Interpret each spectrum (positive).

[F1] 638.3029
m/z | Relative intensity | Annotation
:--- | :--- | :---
87.045 | 20 | C4H7O2+
155.070 | 100 | C8H11O3+
173.081 | 17 | C8H13O4+
191.091 | 5 | C8H15O5+
241.107 | 17 | C12H17O5+
259.118 | 23 | C12H19O6+
277.128 | 6 | C12H21O7+
345.154 | 15 | C26H19N+•
363.163 | 6 | 
431.189 | 5 | 
[M+NH4]+ of C28H44O15, probably CC(O)CC(=O)OC(C)CC(=O)OC(C)CC(=O)OC(C)CC(=O)OC(C)CC(=O)OC(C)CC(=O)OC(C)CC(=O)O. tR 267 s.
Structure candidates for C28H44O15 [M+NH4]+, most likely first: CC(O)CC(=O)OC(C)CC(=O)OC(C)CC(=O)OC(C)CC(=O)OC(C)CC(=O)OC(C)CC(=O)OC(C)CC(=O)O (0.75) | other (0.25)

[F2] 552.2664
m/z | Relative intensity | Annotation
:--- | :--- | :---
87.045 | 26 | C4H7O2+
105.055 | 4 | C4H9O3+
155.070 | 100 | C8H11O3+
173.081 | 22 | C8H13O4+
191.091 | 8 | C8H15O5+
241.108 | 14 | C12H17O5+
259.118 | 29 | C12H19O6+
277.128 | 10 | C12H21O7+
345.153 | 12 | 
363.164 | 9 | 
[M+NH4]+ of C24H38O13, probably CC(O)CC(=O)OC(C)CC(=O)OC(C)CC(=O)OC(C)CC(=O)OC(C)CC(=O)OC(C)CC(=O)O. tR 248 s.
Structure candidates for C24H38O13 [M+NH4]+, most likely first: CC(O)CC(=O)OC(C)CC(=O)OC(C)CC(=O)OC(C)CC(=O)OC(C)CC(=O)OC(C)CC(=O)O (0.76) | other (0.24)

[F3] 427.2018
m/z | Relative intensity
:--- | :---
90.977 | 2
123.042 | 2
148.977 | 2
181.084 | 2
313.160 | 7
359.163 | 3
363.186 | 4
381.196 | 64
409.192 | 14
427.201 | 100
Candidate ion formulas, none certain: C23H33NaO4P+ 0.09. Mass differences fit H2O to 409.192, CH2O2 to 381.196. tR 254 s.

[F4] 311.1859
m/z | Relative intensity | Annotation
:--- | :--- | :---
111.045 | 4 | 
153.055 | 8 | C8H9O3+
181.050 | 4 | C9H9O4+
191.107 | 5 | C12H15O2+
209.117 | 100 | C12H17O3+
237.112 | 85 | C13H17O4+ loss of C4H10O
255.123 | 16 | C13H19O5+ loss of C4H8
293.175 | 10 | C17H25O4+ loss of H2O
293.240 | 7 | 
311.185 | 10 | precursor
Ion C17H27O5+, likely [M+H]+ of C17H26O5; structure open. tR 278 s.

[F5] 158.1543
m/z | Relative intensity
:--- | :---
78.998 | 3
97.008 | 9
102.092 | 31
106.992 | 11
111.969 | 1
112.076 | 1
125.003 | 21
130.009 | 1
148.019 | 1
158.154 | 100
Ion C9H20NO+, likely [M+H]+ of C9H19NO; structure open. tR 249 s.

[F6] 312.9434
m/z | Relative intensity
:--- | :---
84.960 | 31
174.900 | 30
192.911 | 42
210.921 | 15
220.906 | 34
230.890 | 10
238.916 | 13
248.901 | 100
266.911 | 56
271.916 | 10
Reads as inorganic or metal-containing ion. tR 268 s.

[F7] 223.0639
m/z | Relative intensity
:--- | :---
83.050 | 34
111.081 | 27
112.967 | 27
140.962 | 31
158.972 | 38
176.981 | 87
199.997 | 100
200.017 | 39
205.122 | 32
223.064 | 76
Unassigned. tR 251 s.

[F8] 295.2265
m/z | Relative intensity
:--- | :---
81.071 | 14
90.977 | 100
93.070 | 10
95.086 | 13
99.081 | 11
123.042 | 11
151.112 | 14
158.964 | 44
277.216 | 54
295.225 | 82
Mass differences fit H2O to 277.216. tR 270 s.

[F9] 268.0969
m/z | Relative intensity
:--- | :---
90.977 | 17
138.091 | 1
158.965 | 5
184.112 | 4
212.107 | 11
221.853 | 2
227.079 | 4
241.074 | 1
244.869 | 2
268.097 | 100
Tentative composition C16H14NO3+. tR 285 s.

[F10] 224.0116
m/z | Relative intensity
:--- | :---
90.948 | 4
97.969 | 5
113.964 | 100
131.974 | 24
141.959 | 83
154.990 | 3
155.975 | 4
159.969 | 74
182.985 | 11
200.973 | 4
Reads as inorganic or metal-containing ion. tR 283 s.

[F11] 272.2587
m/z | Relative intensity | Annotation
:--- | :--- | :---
86.061 | 6 | C4H8NO+
100.076 | 13 | C5H10NO+
118.087 | 2 | 
254.248 | 100 | C16H32NO+ loss of H2O
272.259 | 36 | precursor
Ion C16H34NO2+, likely [M+H]+ of C16H33NO2; structure open. tR 268 s.
Structure candidates for C16H33NO2 [M+H]+, most likely first: CCCCCCCCCCCCN1CCOC(O)C1 (in silico) (0.11) | other (0.89)

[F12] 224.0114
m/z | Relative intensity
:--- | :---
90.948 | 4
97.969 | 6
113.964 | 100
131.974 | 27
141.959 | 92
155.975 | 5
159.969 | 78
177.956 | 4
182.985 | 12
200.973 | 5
Reads as inorganic or metal-containing ion. tR 260 s.

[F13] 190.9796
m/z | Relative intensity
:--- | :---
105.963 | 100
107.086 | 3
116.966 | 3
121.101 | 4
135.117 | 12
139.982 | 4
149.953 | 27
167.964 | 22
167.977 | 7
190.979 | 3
Reads as inorganic or metal-containing ion. tR 285 s.

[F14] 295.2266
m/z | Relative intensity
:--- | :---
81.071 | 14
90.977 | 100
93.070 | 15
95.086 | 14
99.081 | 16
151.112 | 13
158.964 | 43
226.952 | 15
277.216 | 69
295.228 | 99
Ion C18H31O3+, likely [M+H]+ of C18H30O3; structure open. tR 247 s.

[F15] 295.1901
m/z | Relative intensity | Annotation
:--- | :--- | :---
85.029 | 76 | C4H5O2+
90.977 | 43 | 
101.024 | 31 | C4H5O3+
139.112 | 22 | C9H15O+
158.964 | 18 | 
175.112 | 27 | C12H15O+
193.123 | 27 | C12H17O2+
221.117 | 100 | C13H17O3+ loss of C4H10O
239.128 | 21 | C13H19O4+ loss of C4H8
295.190 | 36 | precursor
Ion C17H27O4+, likely [M+H]+ of C17H26O4; structure open. tR 291 s.

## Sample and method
Mass spectrometer: Q Exactive
Study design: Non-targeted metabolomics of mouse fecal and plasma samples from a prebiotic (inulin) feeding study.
Run type: blank
Title: Plasma and Fecal Samples
Keywords: metabolomics, plasma
